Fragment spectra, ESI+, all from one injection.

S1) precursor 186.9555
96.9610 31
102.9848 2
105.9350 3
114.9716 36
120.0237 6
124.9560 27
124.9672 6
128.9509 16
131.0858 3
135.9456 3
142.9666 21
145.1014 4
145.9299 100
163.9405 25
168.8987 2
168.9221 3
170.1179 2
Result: Reads as inorganic or metal-containing ion. Eluted at 22.6 min.

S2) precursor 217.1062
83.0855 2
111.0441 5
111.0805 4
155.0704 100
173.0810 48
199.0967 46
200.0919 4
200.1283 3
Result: Best ion formula, uncertain: C10H17O5+. The call may need more than this one scan. Eluted at 22.6 min.
Candidates, with the chance of each: bis(2-hydroxyethyl) hexanedioate, O=C(CCCCC(=O)OCCO)OCCO as [M+H-H2O]+, p=0.09; Lactone G (AA-DEG), O=C1CCCCC(=O)OCCOCCO1 as [M+H]+, p=0.09; 6-[2-(2-hydroxyethoxy)ethoxy]-6-oxohexanoic acid, O=C(O)CCCCC(=O)OCCOCCO as [M+H-H2O]+, p=0.06; other, p=0.76

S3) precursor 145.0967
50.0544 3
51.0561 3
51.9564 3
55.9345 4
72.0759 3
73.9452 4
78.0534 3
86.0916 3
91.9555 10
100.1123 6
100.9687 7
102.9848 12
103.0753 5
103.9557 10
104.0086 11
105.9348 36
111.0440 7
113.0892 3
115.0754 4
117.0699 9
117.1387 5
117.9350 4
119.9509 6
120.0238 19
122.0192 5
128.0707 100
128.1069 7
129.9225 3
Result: Fragments: 128.0707 C6H10NO2+, 103.0753 C5H11O2+. C6H13N2O2+; most likely C6H12N2O2 as [M+H]+. No structure assigned. Eluted at 22.6 min.
Candidates for C6H12N2O2 [M+H]+, with the chance of each: Adipamide, NC(=O)CCCCC(N)=O, p=0.15; 3-methylpentanediamide, CC(CC(N)=O)CC(N)=O, p=0.03; other, p=0.82

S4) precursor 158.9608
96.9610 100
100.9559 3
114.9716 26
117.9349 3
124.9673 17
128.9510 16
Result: Reads as inorganic or metal-containing ion. Eluted at 22.8 min.

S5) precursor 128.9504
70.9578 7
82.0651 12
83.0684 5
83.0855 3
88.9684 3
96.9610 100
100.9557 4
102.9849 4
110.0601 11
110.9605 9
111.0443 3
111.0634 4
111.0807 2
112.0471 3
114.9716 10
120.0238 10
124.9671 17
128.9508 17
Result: C2H3Cl2O2+; most likely C2H2Cl2O2 as [M+H]+. No structure assigned. Eluted at 22.8 min.

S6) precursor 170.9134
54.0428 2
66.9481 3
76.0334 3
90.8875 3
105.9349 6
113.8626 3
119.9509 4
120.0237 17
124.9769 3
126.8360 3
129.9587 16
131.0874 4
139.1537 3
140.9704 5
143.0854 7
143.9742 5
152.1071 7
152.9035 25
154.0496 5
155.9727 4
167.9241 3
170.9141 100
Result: Neutral losses: H2O to 152.9035. Eluted at 23.1 min.

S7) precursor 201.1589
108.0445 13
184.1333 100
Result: Peaks explained: 184.1333 C10H18NO2+, 108.0445 C6H6NO+. C10H21N2O2+; most likely C10H20N2O2 as [M+H]+. No structure assigned. Eluted at 23.2 min.

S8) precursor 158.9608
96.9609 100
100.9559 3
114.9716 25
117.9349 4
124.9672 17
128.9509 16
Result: Reads as inorganic or metal-containing ion. Eluted at 23.3 min.

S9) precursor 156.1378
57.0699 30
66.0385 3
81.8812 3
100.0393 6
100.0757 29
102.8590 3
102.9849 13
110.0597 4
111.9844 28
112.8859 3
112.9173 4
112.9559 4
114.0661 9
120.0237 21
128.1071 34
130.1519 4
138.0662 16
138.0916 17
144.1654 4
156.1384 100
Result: Assigned ions: 128.1071 C7H14NO+, 100.0757 C5H10NO+, 57.0699 C4H9+. Best ion formula, uncertain: C9H18NO+. Eluted at 23.3 min.

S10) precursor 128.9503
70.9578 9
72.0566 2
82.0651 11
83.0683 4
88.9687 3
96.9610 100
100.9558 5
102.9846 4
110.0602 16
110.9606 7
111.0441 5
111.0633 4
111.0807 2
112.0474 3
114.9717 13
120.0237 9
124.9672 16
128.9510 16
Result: C2H3Cl2O2+; most likely C2H2Cl2O2 as [M+H]+. No structure assigned. Eluted at 23.5 min.

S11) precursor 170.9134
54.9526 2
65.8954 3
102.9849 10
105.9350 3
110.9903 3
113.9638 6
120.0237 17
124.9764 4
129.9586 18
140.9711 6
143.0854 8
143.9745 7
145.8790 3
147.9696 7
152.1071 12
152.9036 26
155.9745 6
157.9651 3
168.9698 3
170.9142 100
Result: Reads as inorganic or metal-containing ion. Eluted at 23.6 min.

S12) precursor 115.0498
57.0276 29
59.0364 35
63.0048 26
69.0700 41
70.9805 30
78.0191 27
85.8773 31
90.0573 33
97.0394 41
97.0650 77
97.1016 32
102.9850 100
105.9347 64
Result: C4H7N2O2+; most likely C4H6N2O2 as [M+H]+. No structure assigned. Much of the strong signal is not assigned to this ion. Eluted at 23.6 min.

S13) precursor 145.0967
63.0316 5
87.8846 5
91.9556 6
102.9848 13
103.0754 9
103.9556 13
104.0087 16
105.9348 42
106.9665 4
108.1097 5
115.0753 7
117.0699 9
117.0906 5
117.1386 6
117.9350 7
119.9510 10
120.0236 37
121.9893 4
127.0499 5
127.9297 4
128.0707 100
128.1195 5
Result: Main product ions: 128.0707 C6H10NO2+, 103.0754 C5H11O2+. C6H13N2O2+; most likely C6H12N2O2 as [M+H]+. No structure assigned. Much of the strong signal is not assigned to this ion. Eluted at 23.7 min.

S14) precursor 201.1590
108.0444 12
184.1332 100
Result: C10H21N2O2+; most likely C10H20N2O2 as [M+H]+. No structure assigned. Eluted at 23.8 min.

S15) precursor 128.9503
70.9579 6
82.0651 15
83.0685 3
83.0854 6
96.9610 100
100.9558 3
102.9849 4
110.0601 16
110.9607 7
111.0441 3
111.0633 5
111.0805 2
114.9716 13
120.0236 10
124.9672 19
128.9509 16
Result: Reads as inorganic or metal-containing ion. Eluted at 24.0 min.

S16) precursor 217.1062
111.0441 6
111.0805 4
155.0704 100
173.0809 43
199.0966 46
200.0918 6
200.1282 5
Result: Best ion formula, uncertain: C10H17O5+. The call may need more than this one scan. Eluted at 24.0 min.
Candidates, with the chance of each: bis(2-hydroxyethyl) hexanedioate, O=C(CCCCC(=O)OCCO)OCCO as [M+H-H2O]+, p=0.09; Lactone G (AA-DEG), O=C1CCCCC(=O)OCCOCCO1 as [M+H]+, p=0.09; 6-[2-(2-hydroxyethoxy)ethoxy]-6-oxohexanoic acid, O=C(O)CCCCC(=O)OCCOCCO as [M+H-H2O]+, p=0.06; other, p=0.76

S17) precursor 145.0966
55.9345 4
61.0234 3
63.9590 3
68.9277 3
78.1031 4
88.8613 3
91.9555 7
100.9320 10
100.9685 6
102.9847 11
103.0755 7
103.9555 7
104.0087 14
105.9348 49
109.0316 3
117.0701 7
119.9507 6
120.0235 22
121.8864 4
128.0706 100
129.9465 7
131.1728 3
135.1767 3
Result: Fragment formulas: 128.0706 C6H10NO2+, 103.0755 C5H11O2+. C6H13N2O2+; most likely C6H12N2O2 as [M+H]+. No structure assigned. Much of the strong signal is not assigned to this ion. Eluted at 24.2 min.

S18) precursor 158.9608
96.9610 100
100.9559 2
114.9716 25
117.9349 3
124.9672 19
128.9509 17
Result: Reads as inorganic or metal-containing ion. Eluted at 24.3 min.

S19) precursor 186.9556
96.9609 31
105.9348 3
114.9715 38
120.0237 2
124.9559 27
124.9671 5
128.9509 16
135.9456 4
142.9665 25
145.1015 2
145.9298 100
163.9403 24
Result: Reads as inorganic or metal-containing ion. Eluted at 24.4 min.

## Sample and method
Source given for the study: environmental samples
Mass spectrometer: LTQ Orbitrap Velos Pro
Health: hydraulic fracturing impacted
Treatment: DBNPA biocide
Microcosm type: abiotic
Setting: Alex Branch stream
Time: day 0
Material: stream water
Study: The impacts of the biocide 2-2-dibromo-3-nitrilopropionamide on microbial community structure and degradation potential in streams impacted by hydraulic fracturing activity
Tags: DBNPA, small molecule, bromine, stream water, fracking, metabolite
